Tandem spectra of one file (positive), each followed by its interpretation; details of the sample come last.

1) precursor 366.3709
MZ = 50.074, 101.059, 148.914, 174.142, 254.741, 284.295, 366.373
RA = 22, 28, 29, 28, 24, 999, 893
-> Ion formula probably C24H48NO+. This scan alone may not settle the call. (p = 0.87). Eluted at 16.1 min.
Fragment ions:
  m/z 366.373 C24H48NO+ precursor
  m/z 284.295 C18H38NO+ (C6H10 lost)
Chance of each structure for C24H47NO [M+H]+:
  N-cyclohexyloctadecanamide, CCCCCCCCCCCCCCCCCC(=O)NC1CCCCC1 (0.14)
  N-(3-ethylcyclobutyl)octadecanamide, CCCCCCCCCCCCCCCCCC(=O)NC1CC(CC)C1 (0.03)
  other (0.83)

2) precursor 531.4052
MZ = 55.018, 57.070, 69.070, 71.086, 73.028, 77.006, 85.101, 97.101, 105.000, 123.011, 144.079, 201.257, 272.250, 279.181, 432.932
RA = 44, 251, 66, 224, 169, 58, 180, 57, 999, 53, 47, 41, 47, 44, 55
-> Likely CCCCCCCCCCCCOC(=O)CCSCCC(=O)OCCCCCCC(O)CCCCC or a close isomer (C30H58O5S, [M+H]+). Likely class: Carboxylic acids and derivatives. (p = 0.85). Eluted at 16.1 min.
Fragment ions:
  m/z 123.011 C3H7O3S+
  m/z 105.000 C3H5O2S+
  m/z 97.101 C7H13+
  m/z 85.101 C6H13+
  m/z 77.006 C2H5OS+
  m/z 73.028 C3H5O2+
  m/z 71.086 C5H11+
  m/z 69.070 C5H9+
  m/z 57.070 C4H9+
  m/z 55.018 C3H3O+
Chance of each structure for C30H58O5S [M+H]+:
  Didodecyl 3,3'-sulphinylbispropionate, CCCCCCCCCCCCOC(=O)CC[S+]([O-])CCC(=O)OCCCCCCCCCCCC (0.30)
  CCCCCCCCCCCCOC(=O)CCSCCC(=O)OCCCCCCC(O)CCCCC (0.05)
  CCCCCCCCCCCCOC(=O)CCSCC(O)C(=O)OCCCCCCCCCCCC (0.04)
  CC(C)CCCCCCCCCOC(=O)CC[S+]([O-])CCC(=O)OCCCCCCCCCC(C)C (in silico) (0.03)
  CCCCCCCCCCCCOC(=O)CCSCCC(=O)OCCCCCCCCCCCCO (in silico) (0.03)
  other (0.55)

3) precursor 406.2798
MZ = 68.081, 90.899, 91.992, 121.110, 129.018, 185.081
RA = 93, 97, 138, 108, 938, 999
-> Ion C20H40NO7+, likely [M+NH4]+ of C20H36O7; structure open. Likely class: Carboxylic acids and derivatives. This scan alone may not settle the call. (p = 0.93). Eluted at 16.1 min.
Fragment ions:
  m/z 185.081 C9H13O4+
  m/z 129.018 C5H5O4+
Chance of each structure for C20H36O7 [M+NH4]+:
  CCCCCCOC(=O)C(O)(CC(=O)OCCCC)CC(=O)OCCCC (0.25)
  CCCCCCOC(=O)CC(O)(CC(=O)OCCCC)C(=O)OCCCC (in silico) (0.13)
  tributyl 2-ethoxypropane-1,2,3-tricarboxylate, CCCCOC(=O)CC(CC(=O)OCCCC)(OCC)C(=O)OCCCC (0.03)
  other (0.59)

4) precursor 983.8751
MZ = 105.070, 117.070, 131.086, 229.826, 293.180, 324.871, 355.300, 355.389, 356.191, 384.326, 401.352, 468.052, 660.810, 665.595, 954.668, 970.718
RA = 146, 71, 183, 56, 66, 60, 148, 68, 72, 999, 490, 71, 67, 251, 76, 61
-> Small ions: 131.086 C10H11+, 117.070 C9H9+, 105.070 C8H9+. No formula scored well. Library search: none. Eluted at 16.1 min.

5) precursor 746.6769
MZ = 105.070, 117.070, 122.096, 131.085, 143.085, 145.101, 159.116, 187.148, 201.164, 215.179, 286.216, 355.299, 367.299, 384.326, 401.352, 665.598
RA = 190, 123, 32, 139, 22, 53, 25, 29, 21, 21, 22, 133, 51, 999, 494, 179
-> Small ions: 145.101 C11H13+, 131.085 C10H11+, 117.070 C9H9+, 105.070 C8H9+. Candidate ion formulas, none certain: C46H88N3O4+, score 0.27. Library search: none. Eluted at 16.1 min.

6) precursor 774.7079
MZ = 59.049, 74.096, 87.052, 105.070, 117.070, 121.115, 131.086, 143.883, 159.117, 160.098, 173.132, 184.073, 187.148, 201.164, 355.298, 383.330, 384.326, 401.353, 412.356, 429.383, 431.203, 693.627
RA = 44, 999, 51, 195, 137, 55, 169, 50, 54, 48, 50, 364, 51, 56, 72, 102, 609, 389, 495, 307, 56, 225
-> Small ions: 159.117 C12H15+, 131.086 C10H11+, 117.070 C9H9+, 105.070 C8H9+, 74.096 C4H12N+. No formula scored well. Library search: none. Eluted at 16.2 min.

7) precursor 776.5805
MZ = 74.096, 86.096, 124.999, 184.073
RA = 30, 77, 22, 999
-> Ion C42H83NO9P+, likely [M+H]+ of C42H82NO9P; structure open. Likely class: Glycerophospholipids. (p = 0.85). Eluted at 16.2 min.
Fragment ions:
  m/z 184.073 C5H15NO4P+
  m/z 86.096 C5H12N+

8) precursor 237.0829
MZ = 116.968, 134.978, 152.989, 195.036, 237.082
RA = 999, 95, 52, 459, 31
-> Probably not a sample metabolite as such: calcium adduct ion, CaC8H21O3S+. (p = 0.93). Eluted at 16.2 min.

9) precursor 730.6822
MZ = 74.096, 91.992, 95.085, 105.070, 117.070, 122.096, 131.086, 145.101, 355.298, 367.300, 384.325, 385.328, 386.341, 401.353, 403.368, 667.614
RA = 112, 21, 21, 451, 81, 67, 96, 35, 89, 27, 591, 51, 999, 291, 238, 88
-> Small ions: 131.086 C10H11+, 122.096 C8H12N+, 117.070 C9H9+, 105.070 C8H9+, 74.096 C4H12N+. Candidate ion formulas, none certain: C44H93NO4P+, score 0.28; C46H88N3O3+, score 0.12. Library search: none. Eluted at 16.2 min.

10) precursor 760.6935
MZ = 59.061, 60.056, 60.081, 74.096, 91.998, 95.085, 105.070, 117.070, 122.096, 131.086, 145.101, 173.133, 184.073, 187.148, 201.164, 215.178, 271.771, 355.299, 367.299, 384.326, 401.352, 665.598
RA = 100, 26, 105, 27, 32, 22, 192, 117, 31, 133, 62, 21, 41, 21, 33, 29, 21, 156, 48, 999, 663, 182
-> Small ions: 145.101 C11H13+, 131.086 C10H11+, 117.070 C9H9+, 105.070 C8H9+, 60.081 C3H10N+, 59.061 C2H7N2+. No formula scored well. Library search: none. Eluted at 16.2 min.

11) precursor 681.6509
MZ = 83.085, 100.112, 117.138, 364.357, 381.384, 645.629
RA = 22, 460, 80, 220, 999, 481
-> [M+H]+ of C42H84N2O4; a weak lead is CCCCCCC(O)CCCCCCCCCCC(=O)NCCCCCCNC(=O)CCCCCCCCCCC(O)CCCCCC or something close to it. Likely class: Fatty Acyls. (p = 0.51). Eluted at 16.2 min.
Fragment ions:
  m/z 645.629 C42H81N2O2+ (2 H2O lost)
  m/z 381.384 C24H49N2O+
  m/z 364.357 C24H46NO+
  m/z 117.138 C6H17N2+
  m/z 100.112 C6H14N+
Chance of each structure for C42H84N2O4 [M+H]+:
  CCCCCCC(O)CCCCCCCCCCC(=O)NCCCCCCNC(=O)CCCCCCCCCCC(O)CCCCCC (0.51)
  other (0.49)

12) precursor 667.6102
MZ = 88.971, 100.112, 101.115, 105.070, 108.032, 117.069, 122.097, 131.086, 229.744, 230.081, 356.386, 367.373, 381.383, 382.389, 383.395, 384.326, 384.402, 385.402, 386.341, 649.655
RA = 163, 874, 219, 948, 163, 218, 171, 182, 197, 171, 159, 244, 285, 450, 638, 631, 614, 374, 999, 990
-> Small ions: 131.086 C10H11+, 122.097 C8H12N+, 117.069 C9H9+, 105.070 C8H9+, 100.112 C6H14N+. No formula scored well. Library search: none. Eluted at 16.2 min.

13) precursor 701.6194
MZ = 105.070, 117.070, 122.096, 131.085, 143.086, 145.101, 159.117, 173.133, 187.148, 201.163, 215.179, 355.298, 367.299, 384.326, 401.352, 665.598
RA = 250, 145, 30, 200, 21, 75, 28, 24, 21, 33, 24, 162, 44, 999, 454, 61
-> [M+H]+ of C44H80N2O4; a weak lead is CCCCCCC(O)CCCCCCCCCCC(=O)NCc1cccc(CNC(=O)CCCCCCCCCCC(O)CCCCCC)c1 or something close to it. Likely class: Fatty Acyls. (p = 0.54). Eluted at 16.2 min.
Fragment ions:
  m/z 665.598 C44H77N2O2+ (2 H2O lost)
  m/z 401.352 C26H45N2O+
  m/z 384.326 C26H42NO+
  m/z 367.299 C26H39O+
  m/z 355.298 C25H39O+
  m/z 145.101 C11H13+
  m/z 131.085 C10H11+
  m/z 117.070 C9H9+
  m/z 105.070 C8H9+
Chance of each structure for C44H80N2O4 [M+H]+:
  CCCCCCC(O)CCCCCCCCCCC(=O)NCc1cccc(CNC(=O)CCCCCCCCCCC(O)CCCCCC)c1 (0.54)
  other (0.46)

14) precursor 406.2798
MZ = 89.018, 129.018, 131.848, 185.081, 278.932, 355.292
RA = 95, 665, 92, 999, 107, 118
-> Ion C20H40NO7+, likely [M+NH4]+ of C20H36O7; structure open. Likely class: Carboxylic acids and derivatives. This scan alone may not settle the call. (p = 0.93). Eluted at 16.2 min.
Fragment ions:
  m/z 185.081 C9H13O4+
  m/z 129.018 C5H5O4+
Chance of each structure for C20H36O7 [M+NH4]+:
  CCCCCCOC(=O)C(O)(CC(=O)OCCCC)CC(=O)OCCCC (0.25)
  CCCCCCOC(=O)CC(O)(CC(=O)OCCCC)C(=O)OCCCC (in silico) (0.13)
  tributyl 2-ethoxypropane-1,2,3-tricarboxylate, CCCCOC(=O)CC(CC(=O)OCCCC)(OCC)C(=O)OCCCC (0.03)
  other (0.59)

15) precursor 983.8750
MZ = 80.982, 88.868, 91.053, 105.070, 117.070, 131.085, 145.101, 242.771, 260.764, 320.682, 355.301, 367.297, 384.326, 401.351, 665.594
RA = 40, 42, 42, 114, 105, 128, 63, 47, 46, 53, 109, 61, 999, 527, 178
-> Small ions: 145.101 C11H13+, 131.085 C10H11+, 117.070 C9H9+, 105.070 C8H9+. No formula scored well. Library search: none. Eluted at 16.2 min.

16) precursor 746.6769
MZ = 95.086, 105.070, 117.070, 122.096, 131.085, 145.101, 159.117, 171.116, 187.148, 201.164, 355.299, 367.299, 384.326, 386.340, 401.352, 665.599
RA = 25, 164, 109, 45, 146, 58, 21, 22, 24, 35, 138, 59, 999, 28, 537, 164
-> Small ions: 145.101 C11H13+, 131.085 C10H11+, 117.070 C9H9+, 105.070 C8H9+. Candidate ion formulas, none certain: C46H88N3O4+, score 0.23. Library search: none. Eluted at 16.2 min.

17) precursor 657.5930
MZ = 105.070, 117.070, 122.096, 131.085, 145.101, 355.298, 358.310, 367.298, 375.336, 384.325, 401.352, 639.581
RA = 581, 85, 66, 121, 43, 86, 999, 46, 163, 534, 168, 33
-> Ion formula probably C42H77N2O3+. (p = 0.65). Eluted at 16.2 min.
Fragment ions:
  m/z 401.352 C26H45N2O+
  m/z 384.325 C26H42NO+
  m/z 375.336 C24H43N2O+
  m/z 358.310 C24H40NO+
  m/z 145.101 C11H13+
  m/z 131.085 C10H11+
  m/z 122.096 C8H12N+
  m/z 117.070 C9H9+
  m/z 105.070 C8H9+

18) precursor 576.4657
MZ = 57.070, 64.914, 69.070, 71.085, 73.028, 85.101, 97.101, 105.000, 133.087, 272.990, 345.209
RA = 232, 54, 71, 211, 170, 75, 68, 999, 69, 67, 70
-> Ion C32H66NO5S+, likely [M+NH4]+ of C32H62O5S; structure open. Likely class: Carboxylic acids and derivatives. (p = 0.89). Eluted at 16.3 min.
Fragment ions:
  m/z 105.000 C3H5O2S+
  m/z 97.101 C7H13+
  m/z 85.101 C6H13+
  m/z 73.028 C3H5O2+
  m/z 71.085 C5H11+
  m/z 69.070 C5H9+
  m/z 57.070 C4H9+
Chance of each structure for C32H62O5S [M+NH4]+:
  CCCCCCCCCCCCCCOC(=O)CCS(=O)CCC(=O)OCCCCCCCCCCCC (in silico) (0.20)
  other (0.80)

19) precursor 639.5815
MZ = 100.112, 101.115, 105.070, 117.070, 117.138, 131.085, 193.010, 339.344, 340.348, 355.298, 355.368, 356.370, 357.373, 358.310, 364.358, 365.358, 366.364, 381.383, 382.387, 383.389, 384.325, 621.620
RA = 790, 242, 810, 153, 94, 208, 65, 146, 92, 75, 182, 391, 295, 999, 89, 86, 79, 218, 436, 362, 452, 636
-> Small ions: 131.085 C10H11+, 117.138 C6H17N2+, 117.070 C9H9+, 105.070 C8H9+, 100.112 C6H14N+. Candidate ion formulas, none certain: C42H75N2O2+, score 0.36. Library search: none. Eluted at 16.3 min.

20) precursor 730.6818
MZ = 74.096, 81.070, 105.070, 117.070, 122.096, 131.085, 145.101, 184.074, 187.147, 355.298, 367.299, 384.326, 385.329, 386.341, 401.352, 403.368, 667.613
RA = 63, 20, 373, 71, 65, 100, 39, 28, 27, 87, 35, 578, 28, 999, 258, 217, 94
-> Small ions: 131.085 C10H11+, 122.096 C8H12N+, 117.070 C9H9+, 105.070 C8H9+, 74.096 C4H12N+. Candidate ion formulas, none certain: C46H88N3O3+, score 0.32. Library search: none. Eluted at 16.3 min.

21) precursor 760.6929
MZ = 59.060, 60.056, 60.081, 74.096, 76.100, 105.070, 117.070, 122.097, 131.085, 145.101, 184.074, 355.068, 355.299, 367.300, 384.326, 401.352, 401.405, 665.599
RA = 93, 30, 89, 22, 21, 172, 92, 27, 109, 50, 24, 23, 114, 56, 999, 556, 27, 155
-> Small ions: 145.101 C11H13+, 131.085 C10H11+, 117.070 C9H9+, 105.070 C8H9+, 60.081 C3H10N+, 59.060 C2H7N2+. No formula scored well. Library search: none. Eluted at 16.3 min.

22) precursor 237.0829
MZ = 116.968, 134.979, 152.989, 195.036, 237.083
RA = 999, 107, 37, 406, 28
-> Probably not a sample metabolite as such: calcium adduct ion, CaC8H21O3S+. (p = 0.93). Eluted at 16.3 min.

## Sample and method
Source: Homo sapiens
Mass spectrometer: Thermo Q Exactive Orbitrap
Preparation in this study: Cells washed with saline, scraped into cold methanol with internal standards; polar lipids analysed on a C18 column (A549 also on C30), positive mode, Q Exactive Orbitrap, full scan 220-2500 m/z at 140,000 resolution.
Sample metadata: material: lung cancer cells; method: reversed phase C30, positive mode; time: 24 hours; treatment: 13C3 serine tracer; genotype: wild type; strain: A549
Dataset: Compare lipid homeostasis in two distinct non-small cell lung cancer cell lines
